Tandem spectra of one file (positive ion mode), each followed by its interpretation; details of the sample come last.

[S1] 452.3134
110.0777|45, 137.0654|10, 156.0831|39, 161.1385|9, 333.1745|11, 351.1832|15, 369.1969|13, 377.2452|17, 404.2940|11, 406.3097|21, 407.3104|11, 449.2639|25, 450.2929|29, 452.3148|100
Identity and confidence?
Ion formula C24H42N3O5+; adduct and structure open. A better scan would help confirm this. RT = 274 s

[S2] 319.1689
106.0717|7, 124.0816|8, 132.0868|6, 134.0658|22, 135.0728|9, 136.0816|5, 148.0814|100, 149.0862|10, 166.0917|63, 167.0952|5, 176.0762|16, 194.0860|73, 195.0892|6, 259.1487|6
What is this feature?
Best ion formula, uncertain: C17H23N2O4+. A better scan would help confirm this. Much of the strong signal is not assigned to this ion. RT = 242 s

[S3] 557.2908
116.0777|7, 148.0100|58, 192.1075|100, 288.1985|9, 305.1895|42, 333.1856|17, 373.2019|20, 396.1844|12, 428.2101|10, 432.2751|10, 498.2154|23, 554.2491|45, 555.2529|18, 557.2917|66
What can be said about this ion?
Best ion formula, uncertain: C25H46N2NaO8S+. Another ion of the same compound would help confirm this. RT = 279 s.
Fragment ions: 557.2917: C25H46N2NaO8S+ precursor | 498.2154: C22H37NNaO8S+ (loss of C3H9N) | 396.1844: C18H31NNaO5S+ | 192.1075: C8H18NO2S+

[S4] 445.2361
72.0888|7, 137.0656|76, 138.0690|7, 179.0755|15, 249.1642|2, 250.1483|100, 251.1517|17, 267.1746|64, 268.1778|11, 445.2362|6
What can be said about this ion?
Tentatively JBIR-94, COc1cc(CCC(=O)NCCCCNC(=O)CCc2ccc(O)c(OC)c2)ccc1O (C24H32N2O6, [M+H]+). RT = 237 s.
Fragment ions: 445.2362: C24H33N2O6+ precursor | 267.1746: C19H23O+
Structure candidates for C24H32N2O6 [M+H]+, most likely first: JBIR-94, COc1cc(CCC(=O)NCCCCNC(=O)CCc2ccc(O)c(OC)c2)ccc1O (67%) | something else (33%)

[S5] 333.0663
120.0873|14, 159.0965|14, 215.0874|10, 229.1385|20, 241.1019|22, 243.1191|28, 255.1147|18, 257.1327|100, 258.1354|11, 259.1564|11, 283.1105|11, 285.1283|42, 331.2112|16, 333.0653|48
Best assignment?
Best ion formula, uncertain: C12H14N4NaO4S+. A better scan would help confirm this. Much of the strong signal is not assigned to this ion. RT = 247 s

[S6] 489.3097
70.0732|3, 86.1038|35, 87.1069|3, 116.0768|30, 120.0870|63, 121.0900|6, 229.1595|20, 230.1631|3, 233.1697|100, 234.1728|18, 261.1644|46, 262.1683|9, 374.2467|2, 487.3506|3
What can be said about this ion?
Ion C26H41N4O5+, likely [M+H]+ of C26H40N4O5; structure open. Much of the strong signal is not assigned to this ion. RT = 245 s

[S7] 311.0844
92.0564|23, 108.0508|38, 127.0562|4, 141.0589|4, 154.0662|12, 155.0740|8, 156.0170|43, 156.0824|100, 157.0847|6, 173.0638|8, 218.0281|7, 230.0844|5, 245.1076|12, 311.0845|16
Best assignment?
[M+H]+ of C12H14N4O4S, probably Sulfadimethoxine, COc1cc(NS(=O)(=O)c2ccc(N)cc2)nc(OC)n1. Likely class: Benzene and substituted derivatives. RT = 247 s.
Fragment ions: 311.0845: C12H15N4O4S+ precursor | 218.0281: C11H8NO2S+ (loss of CH7N3O2) | 173.0638: C8H13O2S+ | 156.0824: C11H10N+
Structure candidates for C12H14N4O4S [M+H]+, most likely first: Sulfadimethoxine, COc1cc(NS(=O)(=O)c2ccc(N)cc2)nc(OC)n1 (80%) | Sulfadoxine, COc1ncnc(NS(=O)(=O)c2ccc(N)cc2)c1OC (8%) | sulphamoprine, COc1cc(OC)nc(NS(=O)(=O)c2ccc(N)cc2)n1 (7%) | something else (5%)

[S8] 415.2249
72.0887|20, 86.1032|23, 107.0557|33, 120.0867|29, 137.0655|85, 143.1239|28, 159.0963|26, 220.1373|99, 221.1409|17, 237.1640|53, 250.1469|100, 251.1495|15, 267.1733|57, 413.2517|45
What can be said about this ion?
Ion C23H31N2O5+, likely [M+H]+ of C23H30N2O5; structure open. Much of the strong signal is not assigned to this ion. RT = 234 s

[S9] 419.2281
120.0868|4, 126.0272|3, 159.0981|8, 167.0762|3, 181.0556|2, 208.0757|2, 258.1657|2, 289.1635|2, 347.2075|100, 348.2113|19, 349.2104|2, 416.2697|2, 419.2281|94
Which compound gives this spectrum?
Ion C18H36NaO9+, likely [M+Na]+ of C18H36O9; structure open. Likely class: Carboxylic acids and derivatives. RT = 241 s.
Structure candidates for C18H36O9 [M+Na]+, most likely first: CCCOCCOCCOCCOCCOCCOCCOCCC(=O)O (6%) | O=C(O)CCOCCCOCCCOCCCOCCCOCC(O)CO (in silico) (4%) | CC(C)OCCOCCOCCOCCOCCOCCOCCC(=O)O (4%) | COCCOCCOCCOCCOCCCOCCCOCCC(=O)O (in silico) (3%) | something else (83%)

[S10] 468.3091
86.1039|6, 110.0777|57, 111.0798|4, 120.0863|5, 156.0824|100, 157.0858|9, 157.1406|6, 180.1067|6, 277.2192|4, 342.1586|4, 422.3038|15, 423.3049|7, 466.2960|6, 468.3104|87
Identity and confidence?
Ion C24H42N3O6+, likely [M+H]+ of C24H41N3O6; structure open. A better scan would help confirm this. RT = 259 s.
Fragment ions: 468.3104: C24H42N3O6+ precursor | 422.3038: C23H40N3O4+ (loss of CH2O2) | 156.0824: C11H10N+

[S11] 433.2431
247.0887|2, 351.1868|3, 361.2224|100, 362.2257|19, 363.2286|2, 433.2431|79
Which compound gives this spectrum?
Ion C19H38NaO9+, likely [M+Na]+ of C19H38O9; structure open. Likely class: Carboxylic acids and derivatives. RT = 255 s.
Structure candidates for C19H38O9 [M+Na]+, most likely first: CCCCOCCOCCOCCOCCOCCOCCOCCC(=O)O (23%) | something else (77%)

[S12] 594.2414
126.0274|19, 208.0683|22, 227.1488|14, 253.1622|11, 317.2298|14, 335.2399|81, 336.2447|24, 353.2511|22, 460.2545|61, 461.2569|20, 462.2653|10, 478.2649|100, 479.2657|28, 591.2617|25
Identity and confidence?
Ion C26H44NO10S2+, likely [M+H]+ of C26H43NO10S2; structure open. Likely class: Steroids and steroid derivatives. RT = 248 s.
Fragment ions: 227.1488: C13H23OS+
Structure candidates for C26H43NO10S2 [M+H]+, most likely first: CC(CCC(=O)NCCS(=O)(=O)O)C1CCC2C3C(=O)CC4CC(OS(=O)(=O)O)CCC4(C)C3CC(O)C12C (in silico) (4%) | CC(CCC(=O)NCCS(=O)(=O)O)C1CCC2C3C(OS(=O)(=O)O)CC4CC(=O)CCC4(C)C3CC(O)C12C (in silico) (3%) | CC(CCC(=O)NCCS(=O)(=O)O)C1CCC2C3C(O)CC4CC(=O)CCC4(C)C3CC(OS(=O)(=O)O)C12C (in silico) (3%) | something else (90%)

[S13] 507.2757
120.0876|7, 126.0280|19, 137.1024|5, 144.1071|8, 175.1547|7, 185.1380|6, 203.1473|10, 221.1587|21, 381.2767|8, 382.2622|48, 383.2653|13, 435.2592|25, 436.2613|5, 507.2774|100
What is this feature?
Best ion formula, uncertain: C23H43N2O8S+. RT = 251 s.
Fragment ions: 507.2774: C23H43N2O8S+ precursor | 435.2592: C20H39N2O6S+ (loss of C3H4O2) | 381.2767: C21H37N2O4+ | 221.1587: C11H25O2S+ | 203.1473: C11H23OS+ | 185.1380: C11H21S+

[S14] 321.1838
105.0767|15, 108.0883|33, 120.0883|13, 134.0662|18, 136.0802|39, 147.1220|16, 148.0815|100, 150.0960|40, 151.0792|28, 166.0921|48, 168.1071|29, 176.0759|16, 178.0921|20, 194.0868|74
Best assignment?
Best ion formula, uncertain: C17H25N2O4+. The call may need more than this one scan. Much of the strong signal is not assigned to this ion. RT = 253 s

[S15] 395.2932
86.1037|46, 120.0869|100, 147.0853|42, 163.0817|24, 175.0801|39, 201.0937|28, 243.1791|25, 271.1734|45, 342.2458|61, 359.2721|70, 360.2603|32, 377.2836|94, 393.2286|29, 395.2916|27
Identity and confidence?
Ion C22H39N2O4+, likely [M+H]+ of C22H38N2O4; structure open. Much of the strong signal is not assigned to this ion. RT = 240 s

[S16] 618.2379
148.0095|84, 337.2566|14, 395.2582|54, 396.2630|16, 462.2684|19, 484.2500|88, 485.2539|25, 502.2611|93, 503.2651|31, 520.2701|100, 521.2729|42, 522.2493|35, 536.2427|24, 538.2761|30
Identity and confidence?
Ion formula C26H45NNaO10S2+; adduct and structure open. Likely class: Steroids and steroid derivatives. RT = 256 s

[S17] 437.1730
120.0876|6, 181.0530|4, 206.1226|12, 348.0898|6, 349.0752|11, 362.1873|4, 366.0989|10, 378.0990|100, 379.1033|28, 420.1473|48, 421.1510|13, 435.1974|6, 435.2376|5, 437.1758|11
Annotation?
Neutral losses: NH3 to 420.1473, C3H9N to 378.0990. Ranked ion formulas (unconfirmed): C16H29N4O8S+ (score 0.23, explains 73%). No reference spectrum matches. RT = 241 s

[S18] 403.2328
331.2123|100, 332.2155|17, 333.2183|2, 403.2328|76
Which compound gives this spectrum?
Ion C18H36NaO8+, likely [M+Na]+ of C18H36O8; structure open. RT = 267 s.
Structure candidates for C18H36O8 [M+Na]+, most likely first: CC(O)COC(C)COC(C)COC(C)COC(C)COCCC(=O)O (30%) | CCC(C)COCCOCCOCCOCCOCCOCCC(=O)O (12%) | CC(O)COC(C)COC(C)COC(C)COC(C)COC(C)C(=O)O (in silico) (3%) | something else (55%)

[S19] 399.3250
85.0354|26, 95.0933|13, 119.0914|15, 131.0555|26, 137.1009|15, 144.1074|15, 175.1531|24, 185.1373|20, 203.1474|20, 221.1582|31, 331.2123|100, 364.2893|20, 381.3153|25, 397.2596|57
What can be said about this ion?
Best ion formula, uncertain: C22H43N2O4+. Another ion of the same compound would help confirm this. Much of the strong signal is not assigned to this ion. RT = 279 s

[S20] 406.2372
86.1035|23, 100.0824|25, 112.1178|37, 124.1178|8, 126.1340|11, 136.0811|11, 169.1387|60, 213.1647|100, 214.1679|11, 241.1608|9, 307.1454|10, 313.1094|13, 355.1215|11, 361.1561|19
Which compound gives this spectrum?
Best ion formula, uncertain: C21H32N3O5+. A better scan would help confirm this. Much of the strong signal is not assigned to this ion. RT = 246 s

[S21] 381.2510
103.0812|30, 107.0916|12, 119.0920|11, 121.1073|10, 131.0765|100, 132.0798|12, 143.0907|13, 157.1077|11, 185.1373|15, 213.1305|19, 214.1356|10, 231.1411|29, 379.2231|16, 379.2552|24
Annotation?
Best ion formula, uncertain: C18H37O8+. Another ion of the same compound would help confirm this. Much of the strong signal is not assigned to this ion. RT = 267 s

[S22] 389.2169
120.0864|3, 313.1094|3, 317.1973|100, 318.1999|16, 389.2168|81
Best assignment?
Ion C17H34NaO8+, likely [M+Na]+ of C17H34O8; structure open. A better scan would help confirm this. RT = 249 s.
Structure candidates for C17H34O8 [M+Na]+, most likely first: CCCCOCCOCCOCCOCCOCCOCCC(=O)O (23%) | something else (77%)

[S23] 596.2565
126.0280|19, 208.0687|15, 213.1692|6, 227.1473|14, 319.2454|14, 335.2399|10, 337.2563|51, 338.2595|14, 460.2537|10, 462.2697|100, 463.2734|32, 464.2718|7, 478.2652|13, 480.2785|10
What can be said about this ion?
[M+H]+ of C26H45NO10S2; a weak lead is 3-Sulfocholyltaurine, CC(CCC(=O)NCCS(=O)(=O)O)C1CCC2C3C(O)CC4CC(OS(=O)(=O)O)CCC4(C)C3CC(O)C12C or something close to it. Likely class: Steroids and steroid derivatives. RT = 251 s.
Fragment ions: 227.1473: C13H23OS+ | 213.1692: C13H25S+
Structure candidates for C26H45NO10S2 [M+H]+, most likely first: 3-Sulfocholyltaurine, CC(CCC(=O)NCCS(=O)(=O)O)C1CCC2C3C(O)CC4CC(OS(=O)(=O)O)CCC4(C)C3CC(O)C12C (40%) | CC(CCC(=O)NCCS(=O)(=O)O)C1CCC2C3C(OS(=O)(=O)O)CC4CC(O)CCC4(C)C3CC(O)C12C (13%) | CC(CCC(=O)NCCS(=O)(=O)O)C1CCC2C3C(OS(=O)(=O)O)C(O)C4CC(O)CCC4(C)C3CCC12C (6%) | something else (41%)

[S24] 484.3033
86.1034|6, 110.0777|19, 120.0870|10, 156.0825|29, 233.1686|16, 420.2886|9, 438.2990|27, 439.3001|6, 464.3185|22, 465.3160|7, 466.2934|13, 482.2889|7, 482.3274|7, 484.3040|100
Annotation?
Neutral losses: H2O to 466.2934, CH2O2 to 438.2990, CH2O2 + H2O to 420.2886. Low-mass fragments fit 156.0825 C11H10N+. No formula scored well. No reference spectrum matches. RT = 243 s

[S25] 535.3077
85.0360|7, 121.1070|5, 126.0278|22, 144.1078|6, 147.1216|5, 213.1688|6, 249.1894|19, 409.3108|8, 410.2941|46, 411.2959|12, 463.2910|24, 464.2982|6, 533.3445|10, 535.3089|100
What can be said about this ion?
Best ion formula, uncertain: C25H47N2O8S+. RT = 278 s.
Fragment ions: 535.3089: C25H47N2O8S+ precursor | 249.1894: C13H29O2S+ | 213.1688: C13H25S+ | 147.1216: C8H19S+
Structure candidates for C25H46N2O8S [M+H]+, most likely first: C[N+](C)(C)CC(CC(=O)[O-])OC(=O)CCCCCCCC=CCCCCCC(=O)NCCS(=O)(=O)O (in silico) (22%) | something else (78%)

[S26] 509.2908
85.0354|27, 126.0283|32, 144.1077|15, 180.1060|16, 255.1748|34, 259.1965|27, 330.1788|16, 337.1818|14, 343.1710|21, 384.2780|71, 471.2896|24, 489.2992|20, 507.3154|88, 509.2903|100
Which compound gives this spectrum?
Ion C23H45N2O8S+, likely [M+H]+ of C23H44N2O8S; structure open. Likely class: Fatty Acyls. A better scan would help confirm this. RT = 262 s.
Fragment ions: 509.2903: C23H45N2O8S+ precursor | 384.2780: C21H38NO5+ | 337.1818: C14H29N2O5S+ | 255.1748: C18H23O+ | 180.1060: C7H18NO2S+
Structure candidates for C23H44N2O8S [M+H]+, most likely first: C[N+](C)(C)CC(CC(=O)[O-])OC(=O)CCCCCCCCCCCCC(=O)NCCS(=O)(=O)O (in silico) (18%) | something else (82%)

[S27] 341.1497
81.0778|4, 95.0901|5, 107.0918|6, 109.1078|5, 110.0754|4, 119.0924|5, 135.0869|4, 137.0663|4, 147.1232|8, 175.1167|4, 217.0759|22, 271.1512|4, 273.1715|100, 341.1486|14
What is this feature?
Ion formula C17H22N2NaO4+; adduct and structure open. Another ion of the same compound would help confirm this. Much of the strong signal is not assigned to this ion. RT = 250 s

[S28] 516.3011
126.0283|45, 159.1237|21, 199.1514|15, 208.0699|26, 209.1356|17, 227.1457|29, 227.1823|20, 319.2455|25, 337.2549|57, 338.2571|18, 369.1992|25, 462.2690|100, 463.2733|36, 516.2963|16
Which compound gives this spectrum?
[M+H]+ of C26H45NO7S; a weak lead is Taurocholic acid, CC(CCC(=O)NCCS(=O)(=O)O)C1CCC2C3C(O)CC4CC(O)CCC4(C)C3CC(O)C12C or something close to it. RT = 279 s.
Fragment ions: 516.2963: C26H46NO7S+ precursor | 462.2690: C26H40NO4S+ (loss of 3 H2O) | 199.1514: C12H23S+
Structure candidates for C26H45NO7S [M+H]+, most likely first: CC(CCC(=O)NCCS(=O)(=O)O)C1CCC2C3(O)CCC4CC(O)CCC4(C)C3CC(O)C12C (5%) | taurohyocholic acid, CC(CCC(=O)NCCS(=O)(=O)O)C1CCC2C3C(O)C(O)C4CC(O)CCC4(C)C3CCC12C (4%) | Taurocholic acid, CC(CCC(=O)NCCS(=O)(=O)O)C1CCC2C3C(O)CC4CC(O)CCC4(C)C3CC(O)C12C (4%) | something else (87%)

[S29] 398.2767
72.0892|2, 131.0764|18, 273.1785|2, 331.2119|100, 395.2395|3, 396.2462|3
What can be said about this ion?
Ion C18H40NO8+, likely [M+NH4]+ of C18H36O8; structure open. Another ion of the same compound would help confirm this. RT = 268 s.
Fragment ions: 331.2119: C17H31O6+ (loss of CH9NO2)

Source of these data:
Sample origin: Mus musculus
Instrument: impact
Material: feces
Time: day 17 post-infection
Infection phase: post
Latitude and longitude as deposited: 32.84 N, 117.26 W
Method: LC-MS C18 positive ESI, maXis Impact
Treatment: uninfected control
Health: healthy
Extract: 50% methanol
Tags: Chagas, fecal, Trypanosoma cruzi
Accession: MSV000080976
